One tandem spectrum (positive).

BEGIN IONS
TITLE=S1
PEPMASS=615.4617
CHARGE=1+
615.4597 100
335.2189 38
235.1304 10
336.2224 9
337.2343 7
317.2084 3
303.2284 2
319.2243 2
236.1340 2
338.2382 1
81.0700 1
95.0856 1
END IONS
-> C36H64NaO6+; most likely C36H64O6 as [M+Na]+. No structure assigned. This scan alone may not settle the call. It comes off at 5.9 min.

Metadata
Sample origin: Zea mays with Bacillus subtilis
Instrument: Q-Exactive
Preparation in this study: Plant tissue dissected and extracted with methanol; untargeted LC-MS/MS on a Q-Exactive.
Extract: methanol
Treatment: Bacillus subtilis inoculation
Material: corn plant tissue
Data set: Corn-Bacillus Interaction V
Tags: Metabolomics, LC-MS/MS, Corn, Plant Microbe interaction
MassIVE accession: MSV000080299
